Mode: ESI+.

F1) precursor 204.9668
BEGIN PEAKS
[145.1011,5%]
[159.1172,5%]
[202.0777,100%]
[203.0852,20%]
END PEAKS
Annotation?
Formula: undetermined. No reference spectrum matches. Retention 17 s.

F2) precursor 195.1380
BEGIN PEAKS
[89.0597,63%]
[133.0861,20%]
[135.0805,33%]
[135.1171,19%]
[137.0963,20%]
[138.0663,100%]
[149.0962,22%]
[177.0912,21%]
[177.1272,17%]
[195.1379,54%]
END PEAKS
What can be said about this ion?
C12H19O2+; most likely C12H18O2 as [M+H]+. No structure assigned. Retention 29 s.
Peaks: 135.0805: C9H11O+ (loss of C3H8O); 135.1171: C10H15+ (loss of C2H4O2); 137.0963: C9H13O+ (loss of C3H6O); 149.0962: C10H13O+ (loss of C2H6O); 177.1272: C12H17O+ (loss of H2O); 195.1379: C12H19O2+ (precursor)

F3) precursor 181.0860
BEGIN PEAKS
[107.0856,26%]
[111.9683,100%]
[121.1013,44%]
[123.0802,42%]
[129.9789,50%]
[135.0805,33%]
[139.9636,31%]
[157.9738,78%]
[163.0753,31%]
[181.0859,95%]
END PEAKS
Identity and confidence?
Ion formula C10H13O3+; adduct and structure open. Retention 42 s.

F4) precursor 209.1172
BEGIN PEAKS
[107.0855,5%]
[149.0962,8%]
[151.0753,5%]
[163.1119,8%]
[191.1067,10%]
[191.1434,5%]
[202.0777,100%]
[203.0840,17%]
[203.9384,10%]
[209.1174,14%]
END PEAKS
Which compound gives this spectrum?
Ion formula C12H17O3+; adduct and structure open. Some main peaks are unassigned, so the spectrum may be mixed. Retention 45 s.

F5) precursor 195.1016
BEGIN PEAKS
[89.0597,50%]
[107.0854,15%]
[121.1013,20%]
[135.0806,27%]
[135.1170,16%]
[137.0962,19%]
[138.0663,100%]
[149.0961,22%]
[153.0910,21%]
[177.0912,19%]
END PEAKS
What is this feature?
C11H15O3+; most likely C11H14O3 as [M+H]+. No structure assigned. Retention 52 s.
Peaks: 107.0854: C8H11+ (loss of C3H4O3); 121.1013: C9H13+ (loss of C2H2O3); 135.0806: C9H11O+ (loss of C2H4O2); 137.0962: C9H13O+ (loss of C2H2O2); 149.0961: C10H13O+ (loss of CH2O2); 153.0910: C9H13O2+ (loss of C2H2O); 177.0912: C11H13O2+ (loss of H2O)

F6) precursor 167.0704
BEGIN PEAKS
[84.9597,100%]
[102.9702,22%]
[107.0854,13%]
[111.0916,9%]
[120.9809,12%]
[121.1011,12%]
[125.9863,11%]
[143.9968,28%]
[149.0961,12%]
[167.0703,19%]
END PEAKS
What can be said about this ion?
C9H11O3+; most likely C9H10O3 as [M+H]+. No structure assigned. Some main peaks are unassigned, so the spectrum may be mixed. Retention 57 s.

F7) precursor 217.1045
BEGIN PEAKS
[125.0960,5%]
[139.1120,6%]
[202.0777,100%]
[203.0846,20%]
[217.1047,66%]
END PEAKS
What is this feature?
Formula: undetermined. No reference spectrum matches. Retention 63 s.

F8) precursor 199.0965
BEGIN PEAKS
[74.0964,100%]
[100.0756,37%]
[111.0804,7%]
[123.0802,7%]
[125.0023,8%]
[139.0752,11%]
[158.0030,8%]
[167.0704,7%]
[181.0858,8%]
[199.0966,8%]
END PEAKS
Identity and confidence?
C10H15O4+; most likely C10H14O4 as [M+H]+. No structure assigned. Some main peaks are unassigned, so the spectrum may be mixed. Retention 69 s.

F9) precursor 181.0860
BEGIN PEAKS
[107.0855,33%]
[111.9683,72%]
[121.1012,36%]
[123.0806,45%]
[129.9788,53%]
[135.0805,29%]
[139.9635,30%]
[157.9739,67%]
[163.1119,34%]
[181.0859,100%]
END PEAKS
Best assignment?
Ion formula C10H13O3+; adduct and structure open. Retention 94 s.

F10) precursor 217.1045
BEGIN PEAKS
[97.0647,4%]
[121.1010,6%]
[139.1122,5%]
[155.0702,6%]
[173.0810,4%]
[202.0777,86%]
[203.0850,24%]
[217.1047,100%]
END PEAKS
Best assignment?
Small ions: 173.0810 C8H13O4+. Formula: undetermined. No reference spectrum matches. Retention 143 s.

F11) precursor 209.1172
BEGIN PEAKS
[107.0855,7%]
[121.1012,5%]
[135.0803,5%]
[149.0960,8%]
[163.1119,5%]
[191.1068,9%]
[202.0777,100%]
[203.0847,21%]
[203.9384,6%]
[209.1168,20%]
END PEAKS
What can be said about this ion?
Ion formula C12H17O3+; adduct and structure open. Some main peaks are unassigned, so the spectrum may be mixed. Retention 153 s.

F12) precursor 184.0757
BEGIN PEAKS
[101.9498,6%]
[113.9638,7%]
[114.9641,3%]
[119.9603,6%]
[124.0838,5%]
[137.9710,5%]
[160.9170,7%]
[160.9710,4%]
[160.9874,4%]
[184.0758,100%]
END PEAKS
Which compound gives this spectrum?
Likely inorganic or metal-containing ion. Retention 154 s.

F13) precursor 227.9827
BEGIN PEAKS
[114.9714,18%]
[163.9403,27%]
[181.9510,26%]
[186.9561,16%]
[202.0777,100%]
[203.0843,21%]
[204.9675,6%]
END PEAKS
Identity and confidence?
Likely inorganic or metal-containing ion. Retention 157 s.

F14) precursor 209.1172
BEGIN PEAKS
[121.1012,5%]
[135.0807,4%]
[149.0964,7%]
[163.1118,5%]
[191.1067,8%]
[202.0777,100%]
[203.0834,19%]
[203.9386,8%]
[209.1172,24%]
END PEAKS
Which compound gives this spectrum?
Ion formula C12H17O3+; adduct and structure open. Some main peaks are unassigned, so the spectrum may be mixed. Retention 184 s.

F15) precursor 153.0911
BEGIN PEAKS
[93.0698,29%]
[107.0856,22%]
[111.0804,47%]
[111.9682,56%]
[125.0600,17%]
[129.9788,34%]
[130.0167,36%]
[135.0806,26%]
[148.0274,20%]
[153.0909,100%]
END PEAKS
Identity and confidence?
Ion formula C9H13O2+; adduct and structure open. Retention 190 s.
Peaks: 93.0698: C7H9+ (loss of C2H4O2); 107.0856: C8H11+ (loss of CH2O2); 111.0804: C7H11O+ (loss of C2H2O); 125.0600: C7H9O2+ (loss of C2H4); 135.0806: C9H11O+ (loss of H2O); 153.0909: C9H13O2+ (precursor)

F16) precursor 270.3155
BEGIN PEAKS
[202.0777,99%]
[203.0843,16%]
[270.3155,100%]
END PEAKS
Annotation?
Ion formula probably C18H40N+. This scan alone may not settle the call. Some main peaks are unassigned, so the spectrum may be mixed. Retention 208 s.

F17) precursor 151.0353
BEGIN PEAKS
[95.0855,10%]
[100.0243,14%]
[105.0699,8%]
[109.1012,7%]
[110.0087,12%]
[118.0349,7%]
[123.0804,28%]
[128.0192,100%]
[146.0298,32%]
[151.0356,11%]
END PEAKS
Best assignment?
Formula: undetermined. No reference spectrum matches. Retention 264 s.

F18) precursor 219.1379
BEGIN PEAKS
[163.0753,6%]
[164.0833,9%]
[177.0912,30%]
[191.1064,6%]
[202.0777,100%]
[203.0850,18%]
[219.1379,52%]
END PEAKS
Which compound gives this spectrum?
Ion formula probably C14H19O2+. This ion alone may not settle the call. Some main peaks are unassigned, so the spectrum may be mixed. Retention 280 s.

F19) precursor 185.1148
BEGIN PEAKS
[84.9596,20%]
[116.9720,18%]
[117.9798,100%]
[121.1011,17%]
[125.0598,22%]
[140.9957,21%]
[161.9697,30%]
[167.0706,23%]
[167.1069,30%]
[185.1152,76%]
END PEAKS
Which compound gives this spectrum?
Small ions: 125.0598 C7H9O2+. Formula: undetermined. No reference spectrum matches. Retention 303 s.

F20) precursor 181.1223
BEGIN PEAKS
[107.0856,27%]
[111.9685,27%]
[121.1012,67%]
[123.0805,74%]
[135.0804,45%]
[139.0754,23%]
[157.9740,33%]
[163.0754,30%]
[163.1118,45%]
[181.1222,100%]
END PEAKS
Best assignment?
C11H17O2+; most likely C11H16O2 as [M+H]+. No structure assigned. Retention 322 s.
Peaks: 107.0856: C8H11+ (loss of C3H6O2); 121.1012: C9H13+ (loss of C2H4O2); 135.0804: C9H11O+ (loss of C2H6O); 139.0754: C8H11O2+ (loss of C3H6); 163.1118: C11H15O+ (loss of H2O); 181.1222: C11H17O2+ (precursor)
Possible structures for C11H16O2 [M+H]+ (probability): Dihydroactinidiolide, CC1(C)CCCC2(C)OC(=O)C=C12, p=0.30; 1-ethyl-7,7-dimethylbicyclo[2.2.1]heptane-2,3-dione, CCC12CCC(C(=O)C1=O)C2(C)C, p=0.06; something else, p=0.64

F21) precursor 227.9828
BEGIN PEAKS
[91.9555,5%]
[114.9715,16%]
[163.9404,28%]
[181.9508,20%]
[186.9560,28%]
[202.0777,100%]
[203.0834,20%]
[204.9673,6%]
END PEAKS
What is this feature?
Likely inorganic or metal-containing ion. Retention 329 s.

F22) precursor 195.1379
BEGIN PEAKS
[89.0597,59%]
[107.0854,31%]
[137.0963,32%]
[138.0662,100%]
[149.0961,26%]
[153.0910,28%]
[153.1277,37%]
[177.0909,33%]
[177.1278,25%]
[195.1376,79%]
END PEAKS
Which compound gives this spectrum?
C12H19O2+; most likely C12H18O2 as [M+H]+. No structure assigned. Retention 330 s.
Peaks: 107.0854: C8H11+ (loss of C4H8O2); 137.0963: C9H13O+ (loss of C3H6O); 149.0961: C10H13O+ (loss of C2H6O); 153.0910: C9H13O2+ (loss of C3H6); 153.1277: C10H17O+ (loss of C2H2O); 177.1278: C12H17O+ (loss of H2O); 195.1376: C12H19O2+ (precursor)

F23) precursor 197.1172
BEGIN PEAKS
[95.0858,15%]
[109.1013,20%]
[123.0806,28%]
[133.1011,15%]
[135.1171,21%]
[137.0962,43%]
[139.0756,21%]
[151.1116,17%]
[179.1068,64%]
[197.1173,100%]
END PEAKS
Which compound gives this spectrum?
[M+H]+ of C11H16O3; a weak lead is Loliolide, CC1(C)CC(O)CC2(C)OC(=O)C=C12 or something close to it. Class: Benzofurans. Retention 399 s.
Peaks: 95.0858: C7H11+; 109.1013: C8H13+ (loss of C3H4O3); 133.1011: C10H13+ (loss of CH2O2 + H2O); 135.1171: C10H15+ (loss of CH2O3); 137.0962: C9H13O+ (loss of C2H4O2); 139.0756: C8H11O2+ (loss of C3H6O); 151.1116: C10H15O+ (loss of CH2O2); 179.1068: C11H15O2+ (loss of H2O); 197.1173: C11H17O3+ (precursor)
Possible structures for C11H16O3 [M+H]+ (probability): Loliolide, CC1(C)CC(O)CC2(C)OC(=O)C=C12, p=0.39; something else, p=0.61

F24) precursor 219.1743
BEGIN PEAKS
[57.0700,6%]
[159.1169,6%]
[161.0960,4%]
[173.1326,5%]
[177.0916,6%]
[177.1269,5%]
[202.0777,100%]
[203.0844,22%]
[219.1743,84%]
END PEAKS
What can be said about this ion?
C15H23O+; most likely C15H22O as [M+H]+. No structure assigned. Retention 426 s.

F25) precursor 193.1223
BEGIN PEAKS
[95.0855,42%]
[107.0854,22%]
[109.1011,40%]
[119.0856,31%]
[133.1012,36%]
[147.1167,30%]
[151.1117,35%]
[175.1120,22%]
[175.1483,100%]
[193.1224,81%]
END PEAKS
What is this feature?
Ion formula C12H17O2+; adduct and structure open. Retention 460 s.
Peaks: 95.0855: C7H11+ (loss of C5H6O2); 107.0854: C8H11+ (loss of C4H6O2); 109.1011: C8H13+ (loss of C4H4O2); 119.0856: C9H11+ (loss of C3H6O2); 133.1012: C10H13+ (loss of C2H4O2); 147.1167: C11H15+ (loss of CH2O2); 151.1117: C10H15O+ (loss of C2H2O); 175.1120: C12H15O+ (loss of H2O); 193.1224: C12H17O2+ (precursor)

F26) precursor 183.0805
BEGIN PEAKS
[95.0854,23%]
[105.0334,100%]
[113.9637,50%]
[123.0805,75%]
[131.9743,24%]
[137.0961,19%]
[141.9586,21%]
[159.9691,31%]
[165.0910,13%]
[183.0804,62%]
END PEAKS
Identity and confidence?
Ion formula probably C13H11O+. This spectrum alone may not be enough to confirm it. Retention 533 s.

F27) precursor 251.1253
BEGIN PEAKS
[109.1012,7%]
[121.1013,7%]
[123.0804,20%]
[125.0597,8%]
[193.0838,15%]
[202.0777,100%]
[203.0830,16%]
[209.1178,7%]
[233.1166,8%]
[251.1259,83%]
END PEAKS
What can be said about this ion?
Ion formula C12H20NaO4+; adduct and structure open. This ion alone may not settle the call. Retention 546 s.

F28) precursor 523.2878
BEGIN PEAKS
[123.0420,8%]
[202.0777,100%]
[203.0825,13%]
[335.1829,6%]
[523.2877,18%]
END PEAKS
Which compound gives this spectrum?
Tentative formulas, best first: C26H44NaO9+ 0.51. Top candidate: [M+Na]+ of C26H44O9. If C26H44NaO9+: fragment formulas: 335.1829 C17H28NaO5+, 123.0420 C5H8NaO2+. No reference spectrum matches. Retention 558 s.

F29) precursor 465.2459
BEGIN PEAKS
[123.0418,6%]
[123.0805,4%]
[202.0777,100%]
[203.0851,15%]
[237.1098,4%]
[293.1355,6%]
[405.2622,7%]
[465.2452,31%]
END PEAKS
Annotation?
Tentative formulas, best first: C23H38NaO8+ 0.60. Top candidate: [M+Na]+ of C23H38O8. If C23H38NaO8+: fragments: 293.1355 C14H22NaO5+, 237.1098 C11H18NaO4+, 123.0418 C5H8NaO2+. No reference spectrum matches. Retention 559 s.

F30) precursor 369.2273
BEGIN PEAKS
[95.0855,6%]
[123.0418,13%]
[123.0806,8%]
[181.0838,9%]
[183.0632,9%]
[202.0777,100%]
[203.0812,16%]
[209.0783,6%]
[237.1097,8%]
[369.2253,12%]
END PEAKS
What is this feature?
Small ions: 95.0855 C7H11+. Tentative formulas, best first: C20H33O6+ 0.45. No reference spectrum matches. Retention 572 s.

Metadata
Acquired on: Orbitrap Exploris 480
This injection: run type: blank; method: Pos mode, MS2, Orbitrap Exploris 480, C18
Study: DOM Interlab Ring Trial LCMS - Lab 26
Accession: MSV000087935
